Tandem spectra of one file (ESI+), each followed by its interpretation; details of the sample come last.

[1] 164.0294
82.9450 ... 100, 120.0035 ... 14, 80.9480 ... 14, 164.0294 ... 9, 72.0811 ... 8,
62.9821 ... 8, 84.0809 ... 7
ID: No confident match or formula. tR 30 s.

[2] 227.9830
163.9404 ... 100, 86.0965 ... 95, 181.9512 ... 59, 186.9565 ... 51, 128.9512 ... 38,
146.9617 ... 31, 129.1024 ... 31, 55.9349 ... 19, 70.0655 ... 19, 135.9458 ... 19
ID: Likely inorganic or metal-containing ion. tR 60 s.

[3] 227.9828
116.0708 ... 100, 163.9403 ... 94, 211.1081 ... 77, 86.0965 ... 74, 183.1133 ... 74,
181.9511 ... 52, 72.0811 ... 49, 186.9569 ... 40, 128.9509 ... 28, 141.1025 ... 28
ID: Likely inorganic or metal-containing ion. tR 120 s.

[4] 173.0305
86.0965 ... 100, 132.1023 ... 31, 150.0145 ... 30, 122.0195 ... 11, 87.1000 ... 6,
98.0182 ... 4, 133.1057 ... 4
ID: Unassigned. tR 148 s.

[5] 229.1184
211.1080 ... 100 (C10H15N2O3+ loss of H2O), 141.1027 ... 83 (C7H13N2O+ loss of C3H4O3), 86.0965 ... 28 (C5H12N+), 113.0346 ... 19 (C4H5N2O2+), 169.0972 ... 11 (C8H13N2O2+ loss of C2H4O2),
116.0709 ... 10 (C5H10NO2+), 85.0399 ... 9 (C3H5N2O+), 70.0653 ... 7 (C4H8N+), 163.9400 ... 7, 212.1118 ... 6
ID: Ion C10H17N2O4+, likely [M+H]+ of C10H16N2O4; structure open. Class: Carboxylic acids and derivatives. A better scan would help confirm this. tR 155 s.
Candidates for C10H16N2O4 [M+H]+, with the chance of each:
19% CC(C)CC1NC(=O)C(CC(=O)O)NC1=O
3% 2-(5-butan-2-yl-3,6-dioxopiperazin-2-yl)acetic acid, CCC(C)C1NC(=O)C(CC(=O)O)NC1=O (in silico)
78% not listed

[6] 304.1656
159.0917 ... 100 (C10H11N2+), 287.1390 ... 58 (C16H19N2O3+ loss of NH3), 144.0812 ... 44 (C10H10N+), 132.0811 ... 28 (C9H10N+), 70.0655 ... 23 (C4H8N+),
86.0966 ... 19 (C5H12N+), 130.0656 ... 17 (C9H8N+), 170.0600 ... 16 (C11H8NO+), 116.0709 ... 14 (C5H10NO2+), 84.0445 ... 14 (C4H6NO+)
ID: [M+H]+ of C16H21N3O3; probably tryptophylvaline, CC(C)C(NC(=O)C(N)Cc1c[nH]c2ccccc12)C(=O)O or a near isomer. Class: Carboxylic acids and derivatives. tR 203 s.
Candidates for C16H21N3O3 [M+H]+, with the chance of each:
72% tryptophylvaline, CC(C)C(NC(=O)C(N)Cc1c[nH]c2ccccc12)C(=O)O
28% not listed

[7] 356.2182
86.0965 ... 100 (C5H12N+), 60.0448 ... 41 (C2H6NO+), 132.1024 ... 38 (C6H14NO2+), 120.0811 ... 30 (C8H10N+), 197.1294 ... 29 (C10H17N2O2+),
70.0655 ... 11 (C4H8N+), 285.1272 ... 8, 147.9733 ... 8, 142.0209 ... 7, 195.9586 ... 7
ID: Best ion formula, uncertain: C17H30N3O5+. The call may need more than this one scan. tR 280 s.

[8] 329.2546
329.2549 ... 100 (C16H33N4O3+ precursor), 158.0925 ... 26 (C6H12N3O2+), 312.2283 ... 12 (C16H30N3O3+ loss of NH3), 70.0654 ... 10 (C4H8N+), 175.1197 ... 7 (C6H15N4O2+),
115.0868 ... 7 (C5H11N2O+), 100.9763 ... 7, 130.8980 ... 6, 247.7775 ... 6, 221.9695 ... 6
ID: Ion C16H33N4O3+, likely [M+H]+ of C16H32N4O3; structure open. Class: Carboxylic acids and derivatives. tR 349 s.

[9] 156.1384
74.0966 ... 100 (C4H12N+ loss of C5H6O), 56.0499 ... 66 (C3H6N+), 116.1071 ... 39 (C6H14NO+ loss of C3H4), 59.0608 ... 35, 76.0396 ... 31,
115.0868 ... 30, 74.0602 ... 29 (C3H8NO+ loss of C6H10), 116.0709 ... 25, 156.1384 ... 22 (C9H18NO+ precursor), 98.0603 ... 22 (C5H8NO+ loss of C4H10)
ID: Ion C9H18NO+, likely [M+H]+ of C9H17NO; structure open. tR 413 s.

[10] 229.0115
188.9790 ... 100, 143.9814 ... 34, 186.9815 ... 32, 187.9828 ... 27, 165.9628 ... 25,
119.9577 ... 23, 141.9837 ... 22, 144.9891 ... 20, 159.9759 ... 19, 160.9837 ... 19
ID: Likely inorganic or metal-containing ion. tR 422 s.

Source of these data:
Source: Staphylococcus aureus
Acquired on: Q Exactive
Preparation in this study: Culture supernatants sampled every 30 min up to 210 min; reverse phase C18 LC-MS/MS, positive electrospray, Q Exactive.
Medium: cation-adjusted Mueller-Hinton broth
Material: culture supernatant
Time: 090 min
Method: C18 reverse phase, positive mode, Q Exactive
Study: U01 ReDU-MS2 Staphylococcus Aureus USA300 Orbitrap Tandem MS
